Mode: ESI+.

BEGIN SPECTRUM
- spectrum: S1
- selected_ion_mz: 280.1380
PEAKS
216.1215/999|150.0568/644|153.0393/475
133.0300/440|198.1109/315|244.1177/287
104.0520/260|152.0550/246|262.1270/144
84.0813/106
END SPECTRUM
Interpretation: Ion formula probably C11H22NO7+. Estimated probability 0.50. tR 0.3 min.
Annotated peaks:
84.0813: C5H10N+
152.0550: C4H10NO5+
153.0393: C4H9O6+
198.1109: C10H16NO3+ loss of CH6O4
216.1215: C10H18NO4+ loss of CH2O2 + H2O
244.1177: C11H18NO5+ loss of 2 H2O
262.1270: C11H20NO6+ loss of H2O
Possible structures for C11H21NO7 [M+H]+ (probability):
CC(C)C(NCC(=O)C(O)C(O)C(O)CO)C(=O)O 0.06
N-(1-Deoxy-1-fructosyl)valine, CC(C)C(NCC1(O)OC(CO)C(O)C1O)C(=O)O 0.05
N-(1-deoxy-fructopyranos-1-yl)-valine betaine, CC(C)C(NCC1(O)OCC(O)C(O)C1O)C(=O)O 0.03
none of these 0.86

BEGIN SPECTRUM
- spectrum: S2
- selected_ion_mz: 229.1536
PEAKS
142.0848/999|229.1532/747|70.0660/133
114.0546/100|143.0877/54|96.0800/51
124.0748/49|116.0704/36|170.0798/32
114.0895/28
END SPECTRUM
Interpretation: Tentatively Tmap, CC(C(=O)N1CCCC1C(=O)[O-])[N+](C)(C)C (C11H21N2O3, [M]+). Estimated probability 0.69. tR 0.3 min.
Annotated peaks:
70.0660: C4H8N+
96.0800: C6H10N+
114.0546: C5H8NO2+
124.0748: C7H10NO+
142.0848: C7H12NO2+ loss of C4H9NO
229.1532: precursor
Possible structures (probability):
Tmap, CC(C(=O)N1CCCC1C(=O)[O-])[N+](C)(C)C as [M]+ 0.69
C[N+](C)(C)CCC(=O)N1CCCC1C(=O)O as [M]+ (in silico) 0.03
none of these 0.28

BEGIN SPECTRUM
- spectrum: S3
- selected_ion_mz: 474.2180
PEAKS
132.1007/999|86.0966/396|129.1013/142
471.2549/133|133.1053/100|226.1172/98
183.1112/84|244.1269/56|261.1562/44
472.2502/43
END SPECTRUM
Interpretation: Likely formula C19H31N5O9 ([M+H]+, ion C19H32N5O9+). Likely class: Polypeptides. This scan alone may not settle the call. Estimated probability 0.91. tR 0.4 min.
Annotated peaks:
86.0966: C5H12N+
129.1013: C6H13N2O+
132.1007: C6H14NO2+
183.1112: C9H15N2O2+
226.1172: C10H16N3O3+
244.1269: C10H18N3O4+
Possible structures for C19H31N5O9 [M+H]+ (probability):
CC(C)C(N)C(=O)NC(CC(=O)O)C(=O)NCC(=O)N1CCCC1C(=O)NC(CO)C(=O)O (in silico) 0.16
none of these 0.84

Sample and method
Source given for the study: food metagenome
Acquired on: maXis
Sample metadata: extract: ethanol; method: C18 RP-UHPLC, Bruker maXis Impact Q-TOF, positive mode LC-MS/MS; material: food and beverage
Dataset: Global Foodomics dataset 3500
Keywords: food
